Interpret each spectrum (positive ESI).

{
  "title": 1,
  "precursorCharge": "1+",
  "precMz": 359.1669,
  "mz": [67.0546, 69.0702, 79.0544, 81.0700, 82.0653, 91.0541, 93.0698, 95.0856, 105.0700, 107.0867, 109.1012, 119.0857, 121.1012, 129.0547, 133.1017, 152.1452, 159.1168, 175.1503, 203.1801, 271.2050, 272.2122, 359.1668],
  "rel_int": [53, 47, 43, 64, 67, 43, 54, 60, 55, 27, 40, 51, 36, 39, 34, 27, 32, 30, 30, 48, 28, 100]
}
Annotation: Low-mass fragments fit 119.0857 C9H11+, 105.0700 C8H9+, 95.0856 C7H11+, 93.0698 C7H9+, 82.0653 C5H8N+, 81.0700 C6H9+, 69.0702 C5H9+, 67.0546 C5H7+. Retention 5.7 min.

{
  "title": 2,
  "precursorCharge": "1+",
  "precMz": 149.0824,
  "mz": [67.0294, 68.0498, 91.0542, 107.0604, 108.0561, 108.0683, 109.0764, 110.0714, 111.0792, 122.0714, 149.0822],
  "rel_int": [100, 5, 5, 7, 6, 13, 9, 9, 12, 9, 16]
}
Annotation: Main product ions: 122.0714 C6H8N3+, 109.0764 C6H9N2+, 67.0294 C3H3N2+. C7H9N4+; most likely C7H8N4 as [M+H]+. No structure assigned. Estimated probability 0.79. Retention 5.7 min.
Ranked candidates for C7H8N4 [M+H]+: (2,6-dimethylpyrimidin-4-yl)cyanamide, Cc1cc(NC#N)nc(C)n1 40% | (4,6-Dimethylpyrimidin-2-yl)cyanamide, Cc1cc(C)nc(NC#N)n1 14% | 5,7-dimethyl-[1,2,4]triazolo[1,5-a]pyrimidine, Cc1cc(C)n2ncnc2n1 10% | other 36%

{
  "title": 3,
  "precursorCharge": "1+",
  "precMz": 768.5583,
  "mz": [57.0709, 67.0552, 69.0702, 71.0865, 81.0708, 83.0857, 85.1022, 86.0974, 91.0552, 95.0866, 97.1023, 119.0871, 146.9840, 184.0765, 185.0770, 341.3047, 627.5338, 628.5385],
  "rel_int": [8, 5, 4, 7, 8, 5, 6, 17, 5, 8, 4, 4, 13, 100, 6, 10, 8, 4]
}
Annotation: Main product ions: 184.0765 C12H10NO+, 86.0974 C5H12N+. Ion formula probably C43H79NO8P+. Estimated probability 0.63. Retention 5.7 min.

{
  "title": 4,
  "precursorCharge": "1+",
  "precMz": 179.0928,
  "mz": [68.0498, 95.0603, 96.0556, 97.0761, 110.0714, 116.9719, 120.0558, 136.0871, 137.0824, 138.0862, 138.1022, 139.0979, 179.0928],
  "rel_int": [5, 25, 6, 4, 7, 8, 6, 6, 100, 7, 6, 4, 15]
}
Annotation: Losses from the precursor: C2H2O to 137.0824. Fragments: 137.0824 C6H9N4+, 110.0714 C5H8N3+, 95.0603 C5H7N2+. C8H11N4O+; most likely C8H10N4O as [M+H]+. No structure assigned. Estimated probability 0.85. Retention 5.7 min.

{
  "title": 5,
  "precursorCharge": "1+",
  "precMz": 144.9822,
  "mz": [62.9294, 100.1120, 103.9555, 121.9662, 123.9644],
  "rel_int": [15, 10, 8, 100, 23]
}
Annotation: Likely inorganic or metal-containing ion. Estimated probability 0.80. Retention 5.7 min.

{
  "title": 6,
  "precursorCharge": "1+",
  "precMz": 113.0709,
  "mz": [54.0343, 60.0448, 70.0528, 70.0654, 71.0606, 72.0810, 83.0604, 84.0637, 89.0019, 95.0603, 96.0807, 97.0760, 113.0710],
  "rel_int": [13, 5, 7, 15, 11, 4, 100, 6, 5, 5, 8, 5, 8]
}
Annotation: Losses from the precursor: CH2O to 83.0604, C2H2O to 71.0606, HNCO to 70.0654. C5H9N2O+; most likely C5H8N2O as [M+H]+. No structure assigned. Estimated probability 0.78. Retention 5.8 min.

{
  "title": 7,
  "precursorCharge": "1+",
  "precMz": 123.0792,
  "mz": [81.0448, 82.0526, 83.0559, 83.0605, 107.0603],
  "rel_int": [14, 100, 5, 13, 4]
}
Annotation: Low-mass fragments fit 83.0605 C4H7N2+, 81.0448 C4H5N2+. Retention 5.8 min.

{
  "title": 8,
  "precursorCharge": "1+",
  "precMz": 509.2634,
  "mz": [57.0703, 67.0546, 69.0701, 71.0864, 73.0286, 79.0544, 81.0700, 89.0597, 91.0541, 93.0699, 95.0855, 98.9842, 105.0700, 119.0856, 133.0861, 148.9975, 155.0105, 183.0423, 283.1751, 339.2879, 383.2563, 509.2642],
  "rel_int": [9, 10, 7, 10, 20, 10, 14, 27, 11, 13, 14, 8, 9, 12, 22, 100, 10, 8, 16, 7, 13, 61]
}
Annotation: Main product ions: 148.9975 C2H7NaO4P+, 81.0700 C6H9+, 73.0286 C3H5O2+. C25H43NaO7P+; most likely C25H43O7P as [M+Na]+. No structure assigned. Estimated probability 0.87. Retention 5.8 min.
Ranked candidates for C25H43O7P [M+Na]+: CCCCCC=CCC=CCC=CCC=CCCCC(=O)OCC(O)COP(=O)(O)OCC (in silico) 16% | other 84%

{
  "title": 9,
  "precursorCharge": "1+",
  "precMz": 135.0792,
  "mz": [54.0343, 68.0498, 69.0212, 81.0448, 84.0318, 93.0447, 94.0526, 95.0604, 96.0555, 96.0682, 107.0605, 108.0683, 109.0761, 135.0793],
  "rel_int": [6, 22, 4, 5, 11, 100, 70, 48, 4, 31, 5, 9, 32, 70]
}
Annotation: Low-mass fragments fit 107.0605 C6H7N2+, 95.0604 C5H7N2+, 93.0447 C5H5N2+, 68.0498 C4H6N+. Retention 5.8 min.

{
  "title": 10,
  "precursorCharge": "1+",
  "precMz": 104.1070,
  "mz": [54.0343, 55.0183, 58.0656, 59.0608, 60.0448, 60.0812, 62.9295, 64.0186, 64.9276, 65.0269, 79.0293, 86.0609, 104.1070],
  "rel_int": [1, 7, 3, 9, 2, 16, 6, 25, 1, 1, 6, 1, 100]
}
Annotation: Losses from the precursor: C2H6O to 58.0656. Ion formula C5H14NO+; adduct and structure open. Retention 5.8 min.

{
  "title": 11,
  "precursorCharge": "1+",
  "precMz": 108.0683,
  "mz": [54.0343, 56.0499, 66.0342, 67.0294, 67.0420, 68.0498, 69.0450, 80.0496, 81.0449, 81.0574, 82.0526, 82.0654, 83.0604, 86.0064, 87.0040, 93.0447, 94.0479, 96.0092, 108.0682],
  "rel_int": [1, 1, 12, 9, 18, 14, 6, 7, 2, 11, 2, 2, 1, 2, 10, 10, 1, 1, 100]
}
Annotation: Losses from the precursor: HCN to 81.0574. Low-mass fragments fit 93.0447 C5H5N2+, 81.0449 C4H5N2+, 80.0496 C5H6N+, 69.0450 C3H5N2+, 68.0498 C4H6N+, 67.0294 C3H3N2+, 66.0342 C4H4N+, 54.0343 C3H4N+. Retention 5.8 min.

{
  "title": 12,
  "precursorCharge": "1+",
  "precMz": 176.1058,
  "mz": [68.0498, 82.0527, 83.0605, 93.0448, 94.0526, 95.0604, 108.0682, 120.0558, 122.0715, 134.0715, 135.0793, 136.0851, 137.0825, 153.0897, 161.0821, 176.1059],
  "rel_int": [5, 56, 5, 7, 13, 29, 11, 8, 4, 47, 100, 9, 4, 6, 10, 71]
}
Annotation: Ion formula probably C11H14NO+. The call may need more than this one scan. Retention 5.8 min.

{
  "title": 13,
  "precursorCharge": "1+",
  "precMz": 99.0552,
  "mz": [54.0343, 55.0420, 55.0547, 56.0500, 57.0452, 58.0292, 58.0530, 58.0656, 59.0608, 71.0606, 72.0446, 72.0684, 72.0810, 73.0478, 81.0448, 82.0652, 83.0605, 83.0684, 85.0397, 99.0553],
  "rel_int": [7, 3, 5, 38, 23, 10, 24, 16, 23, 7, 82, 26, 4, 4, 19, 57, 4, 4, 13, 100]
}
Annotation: Losses from the precursor: H2O to 81.0448, HCN to 72.0446, C2H2O to 57.0452, HNCO to 56.0500. Fragments: 85.0397 C3H5N2O+, 81.0448 C4H5N2+, 72.0446 C3H6NO+, 58.0292 C2H4NO+, 57.0452 C2H5N2+, 56.0500 C3H6N+. C4H7N2O+; most likely C4H6N2O as [M+H]+. No structure assigned. Estimated probability 0.90. Retention 5.8 min.

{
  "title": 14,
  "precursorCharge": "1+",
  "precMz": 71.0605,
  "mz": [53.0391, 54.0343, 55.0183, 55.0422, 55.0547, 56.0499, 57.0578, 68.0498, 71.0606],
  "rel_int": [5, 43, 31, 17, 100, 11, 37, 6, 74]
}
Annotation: Losses from the precursor: NH3 to 54.0343. C3H7N2+; most likely C3H6N2 as [M+H]+. No structure assigned. Retention 5.8 min.

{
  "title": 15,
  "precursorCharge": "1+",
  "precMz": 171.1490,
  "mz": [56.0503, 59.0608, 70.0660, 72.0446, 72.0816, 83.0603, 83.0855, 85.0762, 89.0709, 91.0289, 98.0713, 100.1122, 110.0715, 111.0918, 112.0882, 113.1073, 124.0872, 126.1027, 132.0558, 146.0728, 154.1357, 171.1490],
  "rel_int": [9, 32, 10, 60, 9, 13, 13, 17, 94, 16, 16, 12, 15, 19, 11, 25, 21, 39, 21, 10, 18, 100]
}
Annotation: Peaks explained: 113.1073 C6H13N2+, 111.0918 C6H11N2+, 89.0709 C3H9N2O+, 85.0762 C4H9N2+, 72.0446 C3H6NO+, 59.0608 C2H7N2+. C9H19N2O+; most likely C9H18N2O as [M+H]+. No structure assigned. Estimated probability 0.88. Retention 5.8 min.

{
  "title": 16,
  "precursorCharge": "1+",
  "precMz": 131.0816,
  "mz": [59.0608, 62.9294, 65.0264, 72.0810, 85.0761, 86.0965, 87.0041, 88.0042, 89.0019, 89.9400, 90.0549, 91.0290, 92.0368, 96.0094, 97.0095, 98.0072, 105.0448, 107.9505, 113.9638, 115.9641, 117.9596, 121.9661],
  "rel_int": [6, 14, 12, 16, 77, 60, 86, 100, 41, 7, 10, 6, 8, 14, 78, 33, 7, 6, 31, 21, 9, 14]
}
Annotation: Losses from the precursor: CH2O2 to 85.0761. Fragment formulas: 85.0761 C4H9N2+, 72.0810 C4H10N+. Ion formula probably C5H11N2O2+. Much of the strong signal is not assigned to this ion. Retention 5.9 min.

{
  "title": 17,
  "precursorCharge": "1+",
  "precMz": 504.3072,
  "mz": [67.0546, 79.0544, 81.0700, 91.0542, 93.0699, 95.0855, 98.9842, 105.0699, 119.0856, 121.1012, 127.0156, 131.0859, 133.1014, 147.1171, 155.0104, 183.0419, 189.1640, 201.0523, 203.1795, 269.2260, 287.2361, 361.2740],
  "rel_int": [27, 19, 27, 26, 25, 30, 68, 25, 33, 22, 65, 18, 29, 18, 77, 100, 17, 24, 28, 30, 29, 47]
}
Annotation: Assigned ions: 183.0419 C5H12O5P+, 155.0104 C3H8O5P+, 98.9842 H4O4P+. C25H47NO7P+; most likely C25H43O7P as [M+NH4]+. No structure assigned. Estimated probability 0.89. Retention 5.9 min.
Ranked candidates for C25H43O7P [M+NH4]+: CCCCCC=CCC=CCC=CCC=CCCCC(=O)OCC(O)COP(=O)(O)OCC (in silico) 17% | CCCCCC=CCC=CCC=CCC=CCCCC(=O)OC(CO)COP(=O)(O)OCC (in silico) 4% | other 79%

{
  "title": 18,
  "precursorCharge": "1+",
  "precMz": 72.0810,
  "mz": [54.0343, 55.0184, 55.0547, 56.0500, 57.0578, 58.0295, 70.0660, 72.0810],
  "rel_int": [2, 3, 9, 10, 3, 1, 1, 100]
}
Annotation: Losses from the precursor: NH3 to 55.0547. Fragment formulas: 56.0500 C3H6N+, 55.0547 C4H7+. C4H10N+; most likely C4H9N as [M+H]+. No structure assigned. Estimated probability 0.91. Retention 5.9 min.
Ranked candidates for C4H9N [M+H]+: Pyrrolidine, C1CCNC1 43% | 3-Buten-1-amine, C=CCCN 8% | cyclopropyl(methanidyl)azanium, [CH2-][NH2+]C1CC1 3% | other 46%

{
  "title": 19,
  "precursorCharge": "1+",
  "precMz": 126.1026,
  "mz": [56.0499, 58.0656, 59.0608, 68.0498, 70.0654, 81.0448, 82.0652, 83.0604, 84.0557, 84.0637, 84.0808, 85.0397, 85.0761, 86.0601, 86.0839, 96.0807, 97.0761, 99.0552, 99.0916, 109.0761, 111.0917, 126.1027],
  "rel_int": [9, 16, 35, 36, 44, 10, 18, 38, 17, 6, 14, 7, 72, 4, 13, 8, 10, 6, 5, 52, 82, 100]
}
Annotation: Losses from the precursor: NH3 to 109.0761, C3H6 to 84.0557, C2H7N to 81.0448. Main product ions: 109.0761 C6H9N2+, 85.0761 C4H9N2+, 83.0604 C4H7N2+, 70.0654 C4H8N+. Ion formula C6H12N3+; adduct and structure open. Estimated probability 1.00. Retention 5.9 min.

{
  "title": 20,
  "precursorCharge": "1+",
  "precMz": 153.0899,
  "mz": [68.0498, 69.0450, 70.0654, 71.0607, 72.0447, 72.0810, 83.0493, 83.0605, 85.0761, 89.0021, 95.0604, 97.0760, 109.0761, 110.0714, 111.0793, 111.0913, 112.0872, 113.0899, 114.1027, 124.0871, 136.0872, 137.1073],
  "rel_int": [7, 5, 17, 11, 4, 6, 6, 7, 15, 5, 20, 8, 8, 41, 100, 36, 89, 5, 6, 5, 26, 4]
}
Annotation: Losses from the precursor: C2H2O to 111.0793. Low-mass fragments fit 111.0913 C6H11N2+, 109.0761 C6H9N2+, 97.0760 C5H9N2+, 95.0604 C5H7N2+, 85.0761 C4H9N2+, 83.0605 C4H7N2+, 72.0810 C4H10N+. Retention 5.9 min.

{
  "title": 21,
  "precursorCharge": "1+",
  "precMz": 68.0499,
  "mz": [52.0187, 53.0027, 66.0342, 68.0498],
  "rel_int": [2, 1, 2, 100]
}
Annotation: C4H6N+; most likely C4H5N as [M+H]+. No structure assigned. Retention 5.9 min.

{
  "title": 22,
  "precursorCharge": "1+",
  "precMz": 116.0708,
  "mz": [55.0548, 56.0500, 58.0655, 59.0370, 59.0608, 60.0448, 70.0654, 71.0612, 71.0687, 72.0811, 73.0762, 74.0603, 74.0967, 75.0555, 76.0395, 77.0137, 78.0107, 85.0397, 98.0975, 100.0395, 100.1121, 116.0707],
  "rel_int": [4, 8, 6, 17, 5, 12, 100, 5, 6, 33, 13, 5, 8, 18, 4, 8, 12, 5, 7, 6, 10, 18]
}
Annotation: Losses from the precursor: CO2 to 72.0811, CH2O2 to 70.0654. Fragment formulas: 72.0811 C4H10N+, 70.0654 C4H8N+. Likely Proline, O=C(O)C1CCCN1 (C5H9NO2, [M+H]+). Estimated probability 0.71. Retention 6.0 min.
Ranked candidates for C5H9NO2 [M+H]+: Proline, O=C(O)C1CCCN1 71% | 2-(prop-1-enylamino)acetic acid, CC=CNCC(=O)O 5% | other 24%

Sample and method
Source: Mus musculus
Mass spectrometer: Q-Exactive
Preparation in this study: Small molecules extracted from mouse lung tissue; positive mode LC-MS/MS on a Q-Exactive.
This injection: latitude and longitude as deposited: 32.84 N, 117.26 W; setting: In chamber; treatment: intermittent hypoxia/hypercapnia (IHH); time: 6 weeks; medium: high-fat diet; genotype: LDLR knockout; method: positive mode LC-MS/MS, Q-Exactive; material: lung tissue
Project: Mouse Lung Tissue Extract
Accession: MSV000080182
